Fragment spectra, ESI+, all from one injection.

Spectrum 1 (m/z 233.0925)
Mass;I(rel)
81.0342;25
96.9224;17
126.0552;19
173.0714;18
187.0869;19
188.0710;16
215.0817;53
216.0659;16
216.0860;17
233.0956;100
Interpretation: Losses from the precursor: NH3 to 216.0659, H2O to 215.0817, CH2O2 to 187.0869, C2H4O2 to 173.0714. Formula candidates: C12H13N2O3+ (36% of fragment height). The first would be C12H12N2O3 as [M+H]+. Assuming C12H13N2O3+: peaks explained: 216.0659 C12H10NO3+, 215.0817 C12H11N2O2+, 188.0710 C11H10NO2+, 187.0869 C11H11N2O+, 173.0714 C10H9N2O+, 126.0552 C6H8NO2+, 81.0342 C5H5O+. It comes off at 1391 s.

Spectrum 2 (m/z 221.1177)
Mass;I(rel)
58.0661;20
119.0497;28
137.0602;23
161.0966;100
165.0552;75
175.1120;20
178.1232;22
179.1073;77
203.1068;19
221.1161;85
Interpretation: Losses from the precursor: C2H2O to 179.1073, CH2O2 to 175.1120, C4H8 to 165.0552, C2H4O2 to 161.0966. By mass alone: 161.0966 C11H13O+. It comes off at 1379 s.

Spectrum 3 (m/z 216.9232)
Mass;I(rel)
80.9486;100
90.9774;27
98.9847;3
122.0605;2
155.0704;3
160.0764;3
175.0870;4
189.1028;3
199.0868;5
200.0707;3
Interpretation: Reads as salt cluster ion (C2H2O4ClNa4+). It comes off at 1346 s.

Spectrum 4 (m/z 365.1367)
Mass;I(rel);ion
57.0707;2;C4H9+
71.0863;2;C5H11+
73.0293;3;C3H5O2+
95.0861;2;C7H11+
106.9968;2;
107.0860;1;C8H11+
109.1019;1;C8H13+
263.2020;2;
347.2599;6;
365.1370;100;C20H22NaO5+ precursor
Interpretation: C20H22NaO5+; most likely C20H22O5 as [M+Na]+. No structure assigned. Another ion of the same compound would help confirm this. It comes off at 1387 s.

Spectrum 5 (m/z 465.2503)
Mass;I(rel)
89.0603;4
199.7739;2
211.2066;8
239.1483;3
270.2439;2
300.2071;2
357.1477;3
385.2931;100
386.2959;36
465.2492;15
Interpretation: C20H42NaO8S+; most likely C20H42O8S as [M+Na]+. No structure assigned. It comes off at 1365 s.

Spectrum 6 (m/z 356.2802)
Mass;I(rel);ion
57.0708;42;C4H9+
73.0293;46;C3H5O2+
89.0605;38;
93.0704;24;C7H9+
121.0655;60;C8H9O+
165.0912;23;C10H13O2+
227.1282;100;C12H19O4+
275.2011;37;
293.2119;47;C18H29O3+ (C2H9NO lost)
339.2538;67;
Interpretation: C20H38NO4+; most likely C20H34O4 as [M+NH4]+. No structure assigned. It comes off at 1389 s.

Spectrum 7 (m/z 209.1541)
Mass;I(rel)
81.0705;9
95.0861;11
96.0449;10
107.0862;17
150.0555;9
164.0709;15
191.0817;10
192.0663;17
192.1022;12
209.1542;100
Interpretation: By mass alone: 107.0862 C8H11+, 95.0861 C7H11+, 81.0705 C6H9+. It comes off at 1366 s.

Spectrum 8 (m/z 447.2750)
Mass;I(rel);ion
121.1018;29;C9H13+
149.0239;53;C8H5O3+
281.2281;25;C21H29+
309.2234;23;C22H29O+
327.2326;68;
355.2281;44;C23H31O3+ (C3H8O3 lost)
373.2389;68;C23H33O4+ (C3H6O2 lost)
374.2410;26;
401.2326;100;
402.2363;35;
Interpretation: C26H39O6+; most likely C26H38O6 as [M+H]+. No structure assigned. It comes off at 1349 s.
Ranked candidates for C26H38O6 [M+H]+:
  CCOC(=O)C1C2CC3C4(C)CCCC(C)(C(=O)O)C4CCC3(C=C2C(C)C)C1C(=O)O (0.10)
  not listed (0.90)

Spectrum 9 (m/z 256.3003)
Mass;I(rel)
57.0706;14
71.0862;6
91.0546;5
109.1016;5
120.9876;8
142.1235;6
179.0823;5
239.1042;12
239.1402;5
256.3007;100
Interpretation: Ion formula C17H38N+; adduct and structure open. It comes off at 1392 s.

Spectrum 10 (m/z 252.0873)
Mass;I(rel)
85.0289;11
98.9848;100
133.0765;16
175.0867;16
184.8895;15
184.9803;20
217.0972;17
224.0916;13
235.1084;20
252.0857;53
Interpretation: By mass alone: 133.0765 C8H9N2+, 85.0289 C4H5O2+. It comes off at 1377 s.

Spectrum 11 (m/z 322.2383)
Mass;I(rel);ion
67.0550;53;C5H7+
69.0706;49;C5H9+
81.0706;49;C6H9+
90.9773;100;
91.0548;49;C7H7+
93.0704;42;C7H9+
95.0862;48;C7H11+
105.0339;49;C7H5O+
277.2166;72;
322.2400;66;C19H32NO3+ precursor
Interpretation: Ion formula C19H32NO3+; adduct and structure open. It comes off at 1379 s.

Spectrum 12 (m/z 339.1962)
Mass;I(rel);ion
71.0499;11;C4H7O+
91.0550;78;C7H7+
117.0704;16;C9H9+
129.0703;29;C10H9+
131.0861;100;C10H11+
132.0896;17;
141.0703;14;C11H9+
179.0857;9;C14H11+
219.1169;9;
257.1334;15;C20H17+ (C2H10O3 lost)
Interpretation: C22H27O3+; most likely C22H26O3 as [M+H]+. No structure assigned. It comes off at 1348 s.

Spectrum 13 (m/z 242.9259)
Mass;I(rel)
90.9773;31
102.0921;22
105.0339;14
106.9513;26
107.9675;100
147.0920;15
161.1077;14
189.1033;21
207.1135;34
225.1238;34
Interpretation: Unassigned. It comes off at 1390 s.

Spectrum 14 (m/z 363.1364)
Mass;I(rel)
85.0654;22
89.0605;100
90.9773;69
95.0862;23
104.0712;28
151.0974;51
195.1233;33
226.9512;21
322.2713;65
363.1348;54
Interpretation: By mass alone: 151.0974 C6H15O4+, 104.0712 C4H10NO2+, 95.0862 C7H11+, 89.0605 C4H9O2+, 85.0654 C5H9O+. Often a marker: 89.0605 (polyethylene glycol unit); isomers are possible. It comes off at 1341 s.

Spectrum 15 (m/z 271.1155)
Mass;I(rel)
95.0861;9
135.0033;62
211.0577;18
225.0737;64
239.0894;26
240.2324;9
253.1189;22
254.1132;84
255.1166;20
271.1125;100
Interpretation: Losses from the precursor: CH4O to 239.0894, C2H6O to 225.0737. By mass alone: 95.0861 C7H11+. It comes off at 1345 s.

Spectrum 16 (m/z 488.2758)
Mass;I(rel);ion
69.0707;17;C5H9+
81.0705;13;C6H9+
83.0862;15;C6H11+
90.9771;12;
95.0861;12;C7H11+
120.9666;59;
164.0088;37;C2H8NNaO4P+
325.2750;39;C20H37O3+
445.2321;29;
488.2755;100;C22H44NNaO7P+ precursor
Interpretation: Ion formula C22H44NNaO7P+; adduct and structure open. It comes off at 1340 s.

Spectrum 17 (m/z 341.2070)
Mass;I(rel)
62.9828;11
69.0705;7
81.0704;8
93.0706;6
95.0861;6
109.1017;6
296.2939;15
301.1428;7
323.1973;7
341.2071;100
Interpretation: Losses from the precursor: H2O to 323.1973. By mass alone: 109.1017 C8H13+, 95.0861 C7H11+, 93.0706 C7H9+, 81.0704 C6H9+, 69.0705 C5H9+. It comes off at 1367 s.

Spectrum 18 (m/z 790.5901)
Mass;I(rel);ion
57.0343;5;C3H5O+
59.0501;100;C3H7O+
115.0758;3;
117.0916;32;C6H13O2+
175.1335;18;C9H19O3+
233.1757;13;C12H25O4+
291.2172;5;
773.5587;4;
790.5908;15;C39H84NO14+ precursor
Interpretation: [M+NH4]+ of C39H80O14, probably CC(O)COC(C)COC(C)COC(C)COC(C)COC(C)COC(C)COC(C)COC(C)COC(C)COC(C)COC(C)COC(C)CO. It comes off at 1368 s.
Ranked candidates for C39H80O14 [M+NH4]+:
  CC(O)COC(C)COC(C)COC(C)COC(C)COC(C)COC(C)COC(C)COC(C)COC(C)COC(C)COC(C)COC(C)CO (0.77)
  not listed (0.23)

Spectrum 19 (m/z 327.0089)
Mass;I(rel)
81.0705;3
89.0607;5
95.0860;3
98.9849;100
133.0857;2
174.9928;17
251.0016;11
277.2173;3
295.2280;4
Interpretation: Ion formula C9H19Cl3O4P+; adduct and structure open. It comes off at 1338 s.

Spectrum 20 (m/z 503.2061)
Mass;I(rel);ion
71.0865;1;C5H11+
73.0975;1;
89.0604;1;C4H9O2+
95.0859;2;C7H11+
120.9662;1;
157.1969;1;C11H25+
305.8822;1;
407.3360;2;
503.2069;100;C20H41KNaO8S+ precursor
Interpretation: Tentative composition C20H41KNaO8S+. Another ion of the same compound would help confirm this. It comes off at 1364 s.

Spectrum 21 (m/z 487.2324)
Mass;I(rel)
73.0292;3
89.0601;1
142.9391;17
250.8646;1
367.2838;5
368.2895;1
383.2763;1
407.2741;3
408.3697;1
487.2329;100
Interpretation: By mass alone: 89.0601 C4H9O2+, 73.0292 C3H5O2+. It comes off at 1364 s.

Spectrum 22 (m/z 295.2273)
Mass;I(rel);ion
67.0551;22;C5H7+
69.0707;19;C5H9+
71.0864;37;C5H11+
81.0706;27;C6H9+
93.0707;17;C7H9+
95.0862;36;C7H11+
99.0812;29;C6H11O+
109.1021;22;C8H13+
277.2173;41;C18H29O2+ (H2O lost)
295.2274;100;C18H31O3+ precursor
Interpretation: C18H31O3+; most likely C18H30O3 as [M+H]+. No structure assigned. Class: Fatty Acyls. It comes off at 1362 s.

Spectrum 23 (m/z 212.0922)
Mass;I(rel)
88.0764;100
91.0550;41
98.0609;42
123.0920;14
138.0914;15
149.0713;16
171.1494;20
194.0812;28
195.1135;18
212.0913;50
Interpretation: Losses from the precursor: H2O to 194.0812, C2H2O3 to 138.0914. Formula candidates: C10H14NO4+ (50% of fragment height). The first would be C10H13NO4 as [M+H]+. Assuming C10H14NO4+: fragment formulas: 138.0914 C8H12NO+, 98.0609 C5H8NO+, 91.0550 C7H7+, 88.0764 C4H10NO+. It comes off at 1352 s.

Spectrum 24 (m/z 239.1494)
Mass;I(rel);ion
81.0342;5;C5H5O+
81.0706;5;C6H9+
89.0605;100;C4H9O2+
95.0861;11;C7H11+
133.0863;30;C6H13O3+
158.1545;14;
161.0712;10;
203.0825;6;
221.0918;6;
222.0764;6;
Interpretation: Tentatively pentaethylene glycol, OCCOCCOCCOCCOCCO or a related isomer (C10H22O6, [M+H]+). It comes off at 1374 s.
Ranked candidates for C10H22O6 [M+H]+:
  pentaethylene glycol, OCCOCCOCCOCCOCCO (0.43)
  not listed (0.57)

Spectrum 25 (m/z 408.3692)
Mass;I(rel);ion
81.0705;22;C6H9+
84.0452;68;C4H6NO+
89.0605;72;
95.0866;17;C7H11+
102.0557;45;C4H8NO2+
130.0506;66;
148.0610;100;
195.1233;75;C8H19O5+
341.2071;66;
408.3678;19;C22H50NO5+ precursor
Interpretation: Tentative composition C22H50NO5+. Another ion of the same compound would help confirm this. It comes off at 1365 s.

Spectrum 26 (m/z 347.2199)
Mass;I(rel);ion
81.0706;8;C6H9+
90.9774;23;
91.0548;7;C7H7+
95.0861;6;C7H11+
107.0496;35;C7H7O+
108.0527;7;
145.1011;7;C11H13+
151.0976;7;C6H15O4+
307.2248;7;
347.2197;100;C19H32NaO4+ precursor
Interpretation: Tentative composition C19H32NaO4+. Another ion of the same compound would help confirm this. It comes off at 1364 s.

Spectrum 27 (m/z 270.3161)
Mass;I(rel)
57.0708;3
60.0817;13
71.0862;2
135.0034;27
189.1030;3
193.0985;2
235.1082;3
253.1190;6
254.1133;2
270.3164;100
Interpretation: Tentative composition C18H40N+. This spectrum alone may not be enough to confirm it. It comes off at 1377 s.

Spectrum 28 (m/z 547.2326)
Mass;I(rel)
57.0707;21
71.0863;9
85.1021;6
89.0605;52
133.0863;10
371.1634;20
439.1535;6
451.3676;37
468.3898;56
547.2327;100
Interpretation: By mass alone: 133.0863 C6H13O3+, 89.0605 C4H9O2+, 85.1021 C6H13+, 71.0863 C5H11+, 57.0707 C4H9+. Often a marker: 133.0863 (polyethylene glycol unit), 89.0605 (polyethylene glycol unit); isomers are possible. It comes off at 1370 s.

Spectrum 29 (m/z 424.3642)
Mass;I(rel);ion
57.0708;29;C4H9+
71.0864;28;C5H11+
85.1020;16;C6H13+
89.0605;95;
133.0865;35;
177.1125;9;
239.1496;27;C10H23O6+
357.1799;6;
407.3380;100;C22H47O6+ (NH3 lost)
408.3416;28;
Interpretation: Likely Laureth-5, CCCCCCCCCCCCOCCOCCOCCOCCOCCO or a close isomer (C22H46O6, [M+NH4]+). It comes off at 1367 s.
Ranked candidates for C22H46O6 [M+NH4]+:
  Laureth-5, CCCCCCCCCCCCOCCOCCOCCOCCOCCO (0.74)
  not listed (0.26)

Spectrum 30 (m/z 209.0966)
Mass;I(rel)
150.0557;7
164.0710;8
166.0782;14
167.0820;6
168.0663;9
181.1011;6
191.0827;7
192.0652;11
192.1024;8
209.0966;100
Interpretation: Losses from the precursor: CO to 181.1011. It comes off at 1384 s.

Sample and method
Species: Cyrtopodium glutiniferum
Mass spectrometer: Q Exactive Plus
Preparation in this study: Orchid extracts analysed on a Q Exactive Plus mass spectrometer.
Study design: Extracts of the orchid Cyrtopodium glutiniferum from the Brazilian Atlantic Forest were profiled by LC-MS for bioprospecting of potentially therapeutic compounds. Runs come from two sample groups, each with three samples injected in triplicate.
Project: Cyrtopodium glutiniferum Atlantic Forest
